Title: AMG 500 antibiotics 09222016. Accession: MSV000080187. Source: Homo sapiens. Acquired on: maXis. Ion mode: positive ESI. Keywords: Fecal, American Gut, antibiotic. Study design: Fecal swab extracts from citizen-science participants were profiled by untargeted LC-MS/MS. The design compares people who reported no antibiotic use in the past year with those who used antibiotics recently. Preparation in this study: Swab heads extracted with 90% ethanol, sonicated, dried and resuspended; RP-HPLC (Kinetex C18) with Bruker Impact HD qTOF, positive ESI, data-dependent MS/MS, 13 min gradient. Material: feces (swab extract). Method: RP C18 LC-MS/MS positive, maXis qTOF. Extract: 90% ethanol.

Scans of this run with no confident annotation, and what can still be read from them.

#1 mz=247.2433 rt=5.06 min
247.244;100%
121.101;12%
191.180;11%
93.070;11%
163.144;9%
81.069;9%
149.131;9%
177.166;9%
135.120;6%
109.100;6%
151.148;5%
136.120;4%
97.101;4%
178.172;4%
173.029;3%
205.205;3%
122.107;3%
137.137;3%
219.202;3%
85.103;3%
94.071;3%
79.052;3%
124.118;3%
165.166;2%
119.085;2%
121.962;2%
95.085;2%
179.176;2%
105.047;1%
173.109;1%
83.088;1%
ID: Tentative composition C18H31+. This scan alone may not settle the call.

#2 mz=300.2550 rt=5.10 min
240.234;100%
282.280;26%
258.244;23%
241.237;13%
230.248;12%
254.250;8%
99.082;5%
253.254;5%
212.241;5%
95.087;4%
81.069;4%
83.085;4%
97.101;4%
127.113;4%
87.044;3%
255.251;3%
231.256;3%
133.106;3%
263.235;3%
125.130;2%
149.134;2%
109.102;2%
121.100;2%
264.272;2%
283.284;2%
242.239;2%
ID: Neutral losses: C2H2O to 258.244, C2H4O2 to 240.234. Formula candidates: C17H34NO3+ (55% of fragment height). The first would be C17H33NO3 as [M+H]+. Assuming C17H34NO3+: peaks explained: 258.244 C15H32NO2+, 254.250 C16H32NO+, 240.234 C15H30NO+, 230.248 C14H32NO+, 81.069 C6H9+. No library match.

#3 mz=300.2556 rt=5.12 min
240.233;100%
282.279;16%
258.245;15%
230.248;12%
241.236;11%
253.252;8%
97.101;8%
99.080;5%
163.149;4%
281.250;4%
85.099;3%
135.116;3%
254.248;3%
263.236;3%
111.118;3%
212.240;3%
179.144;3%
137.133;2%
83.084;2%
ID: Neutral losses: C2H2O to 258.245. Small ions: 97.101 C7H13+. No confident formula. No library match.

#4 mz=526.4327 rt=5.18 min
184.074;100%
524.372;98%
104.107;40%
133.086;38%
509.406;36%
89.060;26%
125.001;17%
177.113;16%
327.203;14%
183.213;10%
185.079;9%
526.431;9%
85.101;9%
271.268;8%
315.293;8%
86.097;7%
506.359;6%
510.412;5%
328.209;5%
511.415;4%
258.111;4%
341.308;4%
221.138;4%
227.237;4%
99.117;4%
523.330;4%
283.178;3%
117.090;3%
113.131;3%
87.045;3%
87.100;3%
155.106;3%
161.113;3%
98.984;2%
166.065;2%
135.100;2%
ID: Neutral losses: NH3 to 509.406. Small ions: 104.107 C5H14NO+, 89.060 C4H9O2+, 86.097 C5H12N+, 85.101 C6H13+. No confident formula. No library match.

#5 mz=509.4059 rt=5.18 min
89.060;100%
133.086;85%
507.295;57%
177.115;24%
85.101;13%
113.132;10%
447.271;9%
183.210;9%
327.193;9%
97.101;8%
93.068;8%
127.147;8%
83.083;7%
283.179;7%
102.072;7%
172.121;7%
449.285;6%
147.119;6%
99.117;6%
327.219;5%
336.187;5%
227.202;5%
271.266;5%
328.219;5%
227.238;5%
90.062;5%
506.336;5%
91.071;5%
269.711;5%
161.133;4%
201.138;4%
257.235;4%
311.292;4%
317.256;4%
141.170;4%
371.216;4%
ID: Tentative composition C27H57O8+. Class: Organooxygen compounds. (p = 0.59).
Annotated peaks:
85.101: C6H13+
97.101: C7H13+
99.117: C7H15+
113.132: C8H17+
161.133: C12H17+
183.210: C13H27+
227.202: C14H27O2+
227.238: C15H31O+

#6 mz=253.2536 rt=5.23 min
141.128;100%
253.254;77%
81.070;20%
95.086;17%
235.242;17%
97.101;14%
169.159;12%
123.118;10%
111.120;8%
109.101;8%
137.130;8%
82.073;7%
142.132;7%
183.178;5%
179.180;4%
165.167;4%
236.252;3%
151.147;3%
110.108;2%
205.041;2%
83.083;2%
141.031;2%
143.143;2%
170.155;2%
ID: Likely formula C17H32O ([M+H]+, ion C17H33O+). (p = 0.89).
Annotated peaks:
81.070: C6H9+
95.086: C7H11+
97.101: C7H13+
109.101: C8H13+
141.128: C9H17O+
169.159: C11H21O+ loss of C6H12
235.242: C17H31+ loss of H2O
253.254: C17H33O+ (precursor)

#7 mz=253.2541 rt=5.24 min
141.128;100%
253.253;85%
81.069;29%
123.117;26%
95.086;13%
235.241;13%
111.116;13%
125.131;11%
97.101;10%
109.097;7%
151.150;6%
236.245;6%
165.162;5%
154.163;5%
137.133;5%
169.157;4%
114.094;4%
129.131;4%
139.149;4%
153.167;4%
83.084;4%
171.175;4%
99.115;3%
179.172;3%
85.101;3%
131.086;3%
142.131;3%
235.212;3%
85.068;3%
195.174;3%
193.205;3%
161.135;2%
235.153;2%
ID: Likely formula C17H32O ([M+H]+, ion C17H33O+). (p = 0.88).
Annotated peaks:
81.069: C6H9+
95.086: C7H11+
97.101: C7H13+
111.116: C8H15+
123.117: C9H15+
137.133: C10H17+
141.128: C9H17O+
235.241: C17H31+ loss of H2O
253.253: C17H33O+ (precursor)

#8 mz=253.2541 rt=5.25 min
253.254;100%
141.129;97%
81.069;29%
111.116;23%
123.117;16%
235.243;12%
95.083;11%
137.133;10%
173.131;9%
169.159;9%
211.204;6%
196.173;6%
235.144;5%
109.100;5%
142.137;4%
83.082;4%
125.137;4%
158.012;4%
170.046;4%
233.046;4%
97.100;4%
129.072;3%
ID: Tentative composition C17H33O+. This scan alone may not settle the call.

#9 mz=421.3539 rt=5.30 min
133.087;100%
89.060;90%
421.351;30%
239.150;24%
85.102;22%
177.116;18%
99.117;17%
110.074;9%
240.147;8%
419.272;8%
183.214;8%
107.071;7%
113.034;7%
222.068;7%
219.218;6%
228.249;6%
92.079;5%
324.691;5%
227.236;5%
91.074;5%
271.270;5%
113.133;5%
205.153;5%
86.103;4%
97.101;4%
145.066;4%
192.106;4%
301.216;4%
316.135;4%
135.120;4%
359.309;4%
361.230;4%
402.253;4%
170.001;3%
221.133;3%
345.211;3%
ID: Likely formula C23H48O6 ([M+H]+, ion C23H49O6+). Class: Organooxygen compounds. This scan alone may not settle the call. (p = 0.90).
Annotated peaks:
97.101: C7H13+
99.117: C7H15+
107.071: C4H11O3+
113.133: C8H17+
227.236: C15H31O+
239.150: C10H23O6+
421.351: C23H49O6+ (precursor)
Structure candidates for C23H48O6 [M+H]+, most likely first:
0.41 2-[2-[2-[2-(2-tridecoxyethoxy)ethoxy]ethoxy]ethoxy]ethanol, CCCCCCCCCCCCCOCCOCCOCCOCCOCCO
0.03 CC(C)CC(C)CC(C)CC(C)COCCOCCOCCOCCOCCO
0.03 CC(C)CC(C)CCCC(C)CCOCCOCCOCCOCCOCCO
0.53 other

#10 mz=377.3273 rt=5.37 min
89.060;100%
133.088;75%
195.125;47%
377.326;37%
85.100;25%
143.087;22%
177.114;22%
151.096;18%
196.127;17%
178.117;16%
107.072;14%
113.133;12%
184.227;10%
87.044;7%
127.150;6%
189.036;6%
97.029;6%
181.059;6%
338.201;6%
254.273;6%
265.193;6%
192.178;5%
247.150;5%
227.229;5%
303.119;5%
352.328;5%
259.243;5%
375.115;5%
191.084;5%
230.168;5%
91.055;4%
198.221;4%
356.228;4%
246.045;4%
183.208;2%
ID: Ion formula C21H45O5+; adduct and structure open. This scan alone may not settle the call.

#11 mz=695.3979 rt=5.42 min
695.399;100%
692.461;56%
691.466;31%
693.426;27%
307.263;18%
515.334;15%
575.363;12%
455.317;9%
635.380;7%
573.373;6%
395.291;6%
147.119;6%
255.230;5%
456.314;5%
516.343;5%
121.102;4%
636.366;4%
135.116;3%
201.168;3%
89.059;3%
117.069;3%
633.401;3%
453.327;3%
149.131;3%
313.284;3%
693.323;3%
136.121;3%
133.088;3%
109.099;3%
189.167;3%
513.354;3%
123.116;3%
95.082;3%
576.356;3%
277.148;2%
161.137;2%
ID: Neutral losses: C2H4O2 to 635.380, C6H12O6 to 515.334. Small ions: 121.102 C9H13+, 89.059 C4H9O2+. No confident formula. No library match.

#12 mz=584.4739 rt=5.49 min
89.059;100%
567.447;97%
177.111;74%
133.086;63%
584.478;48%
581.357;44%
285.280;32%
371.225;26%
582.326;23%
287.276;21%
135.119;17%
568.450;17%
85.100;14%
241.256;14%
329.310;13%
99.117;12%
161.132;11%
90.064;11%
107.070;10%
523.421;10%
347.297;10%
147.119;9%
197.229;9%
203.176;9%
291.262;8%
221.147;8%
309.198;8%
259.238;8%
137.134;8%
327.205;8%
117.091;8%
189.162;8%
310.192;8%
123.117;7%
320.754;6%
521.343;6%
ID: [M+NH4]+ of C30H62O9; a weak lead is CCCCCCCCCCCCCCOCCOCCOCCOCCOCCOCCOCCOCCO or something close to it. This scan alone may not settle the call. (p = 0.62).
Annotated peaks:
85.100: C6H13+
89.059: C4H9O2+
99.117: C7H15+
107.070: C4H11O3+
117.091: C6H13O2+
123.117: C9H15+
133.086: C6H13O3+
285.280: C18H37O2+
523.421: C28H59O8+ loss of C2H7NO
567.447: C30H63O9+ loss of NH3
584.478: C30H66NO9+ (precursor)
Structure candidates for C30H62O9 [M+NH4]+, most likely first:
0.62 CCCCCCCCCCCCCCOCCOCCOCCOCCOCCOCCOCCOCCO
0.38 other

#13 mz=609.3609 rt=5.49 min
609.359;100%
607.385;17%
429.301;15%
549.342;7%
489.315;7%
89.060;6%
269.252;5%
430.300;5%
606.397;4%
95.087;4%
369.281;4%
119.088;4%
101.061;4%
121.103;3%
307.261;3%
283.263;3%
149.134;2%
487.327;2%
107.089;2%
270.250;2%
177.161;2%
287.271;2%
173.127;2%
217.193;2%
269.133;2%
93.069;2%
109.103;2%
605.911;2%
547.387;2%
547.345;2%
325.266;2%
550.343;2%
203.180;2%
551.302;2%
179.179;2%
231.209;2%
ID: Neutral losses: C2H4O2 to 549.342, C6H12O6 to 429.301. Small ions: 101.061 C5H9O2+, 89.060 C4H9O2+. No confident formula. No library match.

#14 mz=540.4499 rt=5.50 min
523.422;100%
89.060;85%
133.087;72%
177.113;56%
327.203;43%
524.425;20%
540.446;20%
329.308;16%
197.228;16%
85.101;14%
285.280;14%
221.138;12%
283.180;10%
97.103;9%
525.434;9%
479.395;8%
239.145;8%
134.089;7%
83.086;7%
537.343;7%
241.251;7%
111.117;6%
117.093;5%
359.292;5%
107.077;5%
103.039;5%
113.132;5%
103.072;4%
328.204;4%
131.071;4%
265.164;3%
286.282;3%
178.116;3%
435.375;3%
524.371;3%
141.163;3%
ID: [M+NH4]+ of C28H58O8; a weak lead is CCCCCCCCCCCCCCOCCOCCOCCOCCOCCOCCOCCO or something close to it. Class: Organooxygen compounds. (p = 0.50).
Annotated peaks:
83.086: C6H11+
85.101: C6H13+
103.039: C4H7O3+
111.117: C8H15+
113.132: C8H17+
131.071: C6H11O3+
197.228: C14H29+
285.280: C18H37O2+
327.203: C14H31O8+
479.395: C26H55O7+ loss of C2H7NO
523.422: C28H59O8+ loss of NH3
540.446: C28H62NO8+ (precursor)
Structure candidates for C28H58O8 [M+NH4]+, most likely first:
0.50 CCCCCCCCCCCCCCOCCOCCOCCOCCOCCOCCOCCO
0.50 other

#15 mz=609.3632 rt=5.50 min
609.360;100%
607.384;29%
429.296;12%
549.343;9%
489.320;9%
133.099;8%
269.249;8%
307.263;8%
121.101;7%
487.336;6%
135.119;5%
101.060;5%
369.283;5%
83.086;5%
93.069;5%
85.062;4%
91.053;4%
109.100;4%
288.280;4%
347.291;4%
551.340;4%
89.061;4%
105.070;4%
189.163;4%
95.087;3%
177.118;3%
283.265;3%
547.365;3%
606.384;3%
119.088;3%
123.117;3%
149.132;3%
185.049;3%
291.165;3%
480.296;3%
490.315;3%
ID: Neutral losses: C2H4O2 to 549.343. Small ions: 149.132 C11H17+, 123.117 C9H15+, 121.101 C9H13+, 105.070 C8H9+, 101.060 C5H9O2+, 95.087 C7H11+, 89.061 C4H9O2+, 83.086 C6H11+. No confident formula. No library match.

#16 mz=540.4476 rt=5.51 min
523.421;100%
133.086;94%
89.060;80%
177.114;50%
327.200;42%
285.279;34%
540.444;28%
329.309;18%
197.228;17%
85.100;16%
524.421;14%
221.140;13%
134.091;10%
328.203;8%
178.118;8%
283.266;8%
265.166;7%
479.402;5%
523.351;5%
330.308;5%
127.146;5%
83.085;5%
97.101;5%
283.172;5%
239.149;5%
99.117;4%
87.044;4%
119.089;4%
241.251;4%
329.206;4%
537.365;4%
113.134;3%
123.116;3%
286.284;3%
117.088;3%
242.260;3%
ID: [M+NH4]+ of C28H58O8; a weak lead is CCCCCCCCCCCCCCOCCOCCOCCOCCOCCOCCOCCO or something close to it. Class: Organooxygen compounds. (p = 0.51).
Annotated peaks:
83.085: C6H11+
85.100: C6H13+
87.044: C4H7O2+
97.101: C7H13+
99.117: C7H15+
197.228: C14H29+
239.149: C10H23O6+
265.166: C12H25O6+
285.279: C18H37O2+
327.200: C14H31O8+
523.421: C28H59O8+ loss of NH3
540.444: C28H62NO8+ (precursor)
Structure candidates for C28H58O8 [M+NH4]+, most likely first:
0.51 CCCCCCCCCCCCCCOCCOCCOCCOCCOCCOCCOCCO
0.49 other
